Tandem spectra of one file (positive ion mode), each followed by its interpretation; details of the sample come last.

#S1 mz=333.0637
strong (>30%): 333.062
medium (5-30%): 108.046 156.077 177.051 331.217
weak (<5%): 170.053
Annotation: Tentatively Sulfadimethoxine, COc1cc(NS(=O)(=O)c2ccc(N)cc2)nc(OC)n1 or a related isomer (C12H14N4O4S, [M+Na]+). Likely class: Benzene and substituted derivatives. (p = 0.64). Retention 3.9 min.
Annotated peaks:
156.077 C6H10N3O2+ (loss of C6H4NNaO2S)
177.051 C6H8N3NaO2+•
333.062 C12H14N4NaO4S+ precursor
Ranked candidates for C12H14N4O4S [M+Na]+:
Sulfadimethoxine, COc1cc(NS(=O)(=O)c2ccc(N)cc2)nc(OC)n1 0.46
Sulfadoxine, COc1ncnc(NS(=O)(=O)c2ccc(N)cc2)c1OC 0.33
sulphamoprine, COc1cc(OC)nc(NS(=O)(=O)c2ccc(N)cc2)n1 0.09
something else 0.12

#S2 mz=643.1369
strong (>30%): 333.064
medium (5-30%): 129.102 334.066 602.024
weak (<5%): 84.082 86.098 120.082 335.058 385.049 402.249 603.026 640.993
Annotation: Ion formula probably C24H28N8NaO8S2+. (p = 0.79). Retention 3.9 min.
Annotated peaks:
86.098 C5H12N+
129.102 C6H13N2O+

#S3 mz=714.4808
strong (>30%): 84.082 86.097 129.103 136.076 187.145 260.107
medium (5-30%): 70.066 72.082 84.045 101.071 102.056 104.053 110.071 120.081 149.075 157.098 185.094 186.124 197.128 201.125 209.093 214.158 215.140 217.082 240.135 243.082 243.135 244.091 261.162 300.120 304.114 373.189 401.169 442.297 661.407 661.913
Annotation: Low-mass fragments fit 157.098 C7H13N2O2+, 120.081 C8H10N+, 110.071 C5H8N3+, 102.056 C4H8NO2+, 101.071 C4H9N2O+, 86.097 C5H12N+, 84.082 C5H10N+, 84.045 C4H6NO+, 72.082 C4H10N+, 70.066 C4H8N+. Commonly read as 120.081 (phenylalanine immonium), 110.071 (histidine immonium), 86.097 (leucine or isoleucine immonium), though other structures fit. Retention 3.9 min.

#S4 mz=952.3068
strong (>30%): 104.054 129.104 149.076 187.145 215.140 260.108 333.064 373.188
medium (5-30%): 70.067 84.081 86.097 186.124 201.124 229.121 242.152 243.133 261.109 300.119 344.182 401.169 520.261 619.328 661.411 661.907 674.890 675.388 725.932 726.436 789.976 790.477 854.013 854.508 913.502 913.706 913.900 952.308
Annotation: Low-mass fragments fit 129.104 C6H13N2O+, 86.097 C5H12N+, 84.081 C5H10N+. Commonly read as 86.097 (leucine or isoleucine immonium), though other structures fit. Retention 3.9 min.

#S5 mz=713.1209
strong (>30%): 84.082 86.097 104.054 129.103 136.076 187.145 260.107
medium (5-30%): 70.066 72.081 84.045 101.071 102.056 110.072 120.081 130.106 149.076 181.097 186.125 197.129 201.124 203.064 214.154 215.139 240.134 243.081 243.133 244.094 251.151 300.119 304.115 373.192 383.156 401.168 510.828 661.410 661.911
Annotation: Low-mass fragments fit 129.103 C6H13N2O+, 120.081 C8H10N+, 102.056 C4H8NO2+, 101.071 C4H9N2O+, 86.097 C5H12N+, 84.082 C5H10N+, 84.045 C4H6NO+, 72.081 C4H10N+, 70.066 C4H8N+. Commonly read as 120.081 (phenylalanine immonium), 86.097 (leucine or isoleucine immonium), 84.082 (lysine or pipecolate immonium), though other structures fit. Retention 3.9 min.

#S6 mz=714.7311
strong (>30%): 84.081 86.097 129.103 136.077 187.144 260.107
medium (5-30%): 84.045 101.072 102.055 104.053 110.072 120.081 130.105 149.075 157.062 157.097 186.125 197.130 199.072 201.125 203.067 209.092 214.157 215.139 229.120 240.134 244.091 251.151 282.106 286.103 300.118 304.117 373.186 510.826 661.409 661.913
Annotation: Low-mass fragments fit 157.062 C6H9N2O3+, 136.077 C8H10NO+, 120.081 C8H10N+, 110.072 C5H8N3+, 102.055 C4H8NO2+, 101.072 C4H9N2O+, 86.097 C5H12N+, 84.081 C5H10N+, 84.045 C4H6NO+. Commonly read as 136.077 (tyrosine immonium), 120.081 (phenylalanine immonium), 110.072 (histidine immonium), though other structures fit. Retention 3.9 min.

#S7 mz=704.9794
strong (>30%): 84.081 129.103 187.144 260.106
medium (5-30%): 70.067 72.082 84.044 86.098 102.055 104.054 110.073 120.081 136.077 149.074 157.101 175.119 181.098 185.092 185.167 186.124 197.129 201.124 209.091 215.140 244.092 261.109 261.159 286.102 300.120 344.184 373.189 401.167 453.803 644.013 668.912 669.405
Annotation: Low-mass fragments fit 129.103 C6H13N2O+, 120.081 C8H10N+, 102.055 C4H8NO2+, 86.098 C5H12N+, 84.081 C5H10N+, 84.044 C4H6NO+, 72.082 C4H10N+. Commonly read as 120.081 (phenylalanine immonium), 86.098 (leucine or isoleucine immonium), 84.081 (lysine or pipecolate immonium), though other structures fit. Retention 4.0 min.

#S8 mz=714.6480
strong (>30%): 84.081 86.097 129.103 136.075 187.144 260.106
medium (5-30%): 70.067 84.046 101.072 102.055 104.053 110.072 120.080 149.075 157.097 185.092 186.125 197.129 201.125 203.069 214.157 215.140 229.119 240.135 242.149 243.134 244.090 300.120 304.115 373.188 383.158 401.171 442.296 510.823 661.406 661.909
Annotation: Low-mass fragments fit 102.055 C4H8NO2+, 101.072 C4H9N2O+, 86.097 C5H12N+, 84.081 C5H10N+, 84.046 C4H6NO+. Commonly read as 86.097 (leucine or isoleucine immonium), 84.081 (lysine or pipecolate immonium), 84.046 (glutamate or glutamine fragment), though other structures fit. Retention 4.0 min.

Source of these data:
Organism or sample type: Mus musculus
MS platform: impact
Preparation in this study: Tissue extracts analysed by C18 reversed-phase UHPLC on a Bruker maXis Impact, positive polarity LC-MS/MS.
Method: C18 RP-UHPLC positive maXis Impact
Material: uterus
MassIVE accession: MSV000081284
